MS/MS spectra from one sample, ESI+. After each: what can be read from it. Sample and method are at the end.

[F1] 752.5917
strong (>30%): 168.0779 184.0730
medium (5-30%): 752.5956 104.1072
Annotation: Tentative formulas, best first: C44H83NO6P+ 0.82. The first would be C44H82NO6P as [M+H]+. Under C44H83NO6P+: fragments: 184.0730 C5H15NO4P+, 168.0779 C5H15NO3P+, 104.1072 C5H14NO+. Retention time: 23.7 min.

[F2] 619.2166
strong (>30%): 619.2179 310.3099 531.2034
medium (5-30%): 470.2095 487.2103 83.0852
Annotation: Ion formula probably C31H44BrN2O4S+. Retention time: 17.3 min.

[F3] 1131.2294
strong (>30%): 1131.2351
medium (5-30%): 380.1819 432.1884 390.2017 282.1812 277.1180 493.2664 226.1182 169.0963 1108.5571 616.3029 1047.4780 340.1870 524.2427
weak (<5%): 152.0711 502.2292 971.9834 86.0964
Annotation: Fragments with one fitting formula: 152.0711 C8H10NO2+, 86.0964 C5H12N+. Retention time: 9.1 min.

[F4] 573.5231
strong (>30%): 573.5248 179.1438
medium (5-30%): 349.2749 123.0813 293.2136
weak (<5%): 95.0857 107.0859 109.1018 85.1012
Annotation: Fragments with one fitting formula: 107.0859 C8H11+, 95.0857 C7H11+. Retention time: 20.8 min.

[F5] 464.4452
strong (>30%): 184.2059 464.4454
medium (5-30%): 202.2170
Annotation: Ion formula probably C30H58NO2+. Retention time: 19.4 min.
Peak assignments: 464.4454 C30H58NO2+ precursor; 202.2170 C12H28NO+; 184.2059 C12H26N+
Chance of each structure for C30H57NO2 [M+H]+: CCCCCC=CCC=CCCCCCCCC(=O)OCCCCCCCCCCCCN (in silico) 0.10; something else 0.90

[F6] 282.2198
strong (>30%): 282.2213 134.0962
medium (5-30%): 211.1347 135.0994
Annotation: [M+H]+ of C20H27N; best candidate, uncertain: N-phenyl-4-(2,4,4-trimethylpentan-2-yl)aniline, CC(C)(C)CC(C)(C)c1ccc(Nc2ccccc2)cc1. Class: Benzene and substituted derivatives. Retention time: 16.6 min.
Peak assignments: 282.2213 C20H28N+ precursor; 211.1347 C15H17N+•; 134.0962 C9H12N+ loss of C11H16
Chance of each structure for C20H27N [M+H]+: N-phenyl-4-(2,4,4-trimethylpentan-2-yl)aniline, CC(C)(C)CC(C)(C)c1ccc(Nc2ccccc2)cc1 0.58; DBDPA, CC(C)(C)c1ccc(Nc2ccc(C(C)(C)C)cc2)cc1 0.10; 4-(2-methylheptan-2-yl)-N-phenylaniline, CCCCCC(C)(C)c1ccc(Nc2ccccc2)cc1 0.06; something else 0.26

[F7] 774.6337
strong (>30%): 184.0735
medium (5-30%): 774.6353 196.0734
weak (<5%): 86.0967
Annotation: Ion C44H89NO7P+, likely [M+H]+ of C44H88NO7P; structure open. Class: Glycerophospholipids. Retention time: 18.6 min.
Peak assignments: 774.6353 C44H89NO7P+ precursor; 196.0734 C6H15NO4P+; 184.0735 C5H15NO4P+; 86.0967 C5H12N+

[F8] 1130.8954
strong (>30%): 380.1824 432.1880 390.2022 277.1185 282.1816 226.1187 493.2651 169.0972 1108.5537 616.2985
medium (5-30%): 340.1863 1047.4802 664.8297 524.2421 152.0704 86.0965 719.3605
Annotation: Fragments with one fitting formula: 169.0972 C8H13N2O2+, 152.0704 C8H10NO2+, 86.0965 C5H12N+. Retention time: 9.1 min.

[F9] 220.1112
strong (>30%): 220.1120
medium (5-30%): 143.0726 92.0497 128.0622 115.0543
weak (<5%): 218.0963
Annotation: [M+H]+ of C16H13N, probably N-phenyl-2H-naphthalen-1-imine, C1=Cc2ccccc2C(=Nc2ccccc2)C1. Retention time: 12.0 min.
Peak assignments: 220.1120 C16H14N+ precursor; 143.0726 C10H9N+•; 128.0622 C10H8+•; 115.0543 C9H7+ loss of C7H7N; 92.0497 C6H6N+ loss of C10H8
Chance of each structure for C16H13N [M+H]+: N-phenyl-2H-naphthalen-1-imine, C1=Cc2ccccc2C(=Nc2ccccc2)C1 0.72; N-phenyl-1H-naphthalen-2-imine, C1=Cc2ccccc2CC1=Nc1ccccc1 0.06; something else 0.22

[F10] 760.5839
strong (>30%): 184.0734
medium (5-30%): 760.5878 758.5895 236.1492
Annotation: Ion formula probably C42H83NO8P+. A better scan would help confirm this. Retention time: 21.9 min.
Peak assignments: 760.5878 C42H83NO8P+ precursor; 236.1492 C10H22NO5+; 184.0734 C5H15NO4P+

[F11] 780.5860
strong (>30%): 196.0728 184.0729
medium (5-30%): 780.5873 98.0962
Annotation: Ion formula probably C45H83NO7P+. Retention time: 16.6 min.
Peak assignments: 780.5873 C45H83NO7P+ precursor; 196.0728 C6H15NO4P+; 184.0729 C5H15NO4P+; 98.0962 C6H12N+

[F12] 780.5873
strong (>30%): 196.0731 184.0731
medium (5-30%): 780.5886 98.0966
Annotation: Ion formula probably C45H83NO7P+. Class: Glycerophospholipids. Retention time: 17.4 min.
Peak assignments: 780.5886 C45H83NO7P+ precursor; 196.0731 C6H15NO4P+; 184.0731 C5H15NO4P+; 98.0966 C6H12N+

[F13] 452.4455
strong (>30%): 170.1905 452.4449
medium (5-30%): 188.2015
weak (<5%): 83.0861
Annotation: Ion formula probably C29H58NO2+. Retention time: 19.7 min.
Peak assignments: 452.4449 C29H58NO2+ precursor; 188.2015 C11H26NO+; 170.1905 C11H24N+; 83.0861 C6H11+

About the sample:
Species: Orbicella faveolata
Acquired on: impact II
Preparation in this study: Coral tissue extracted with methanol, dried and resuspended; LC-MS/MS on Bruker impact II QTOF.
Sample: setting: ECA; treatment: epoxy; time: Summer; material: coral tissue extract
Project: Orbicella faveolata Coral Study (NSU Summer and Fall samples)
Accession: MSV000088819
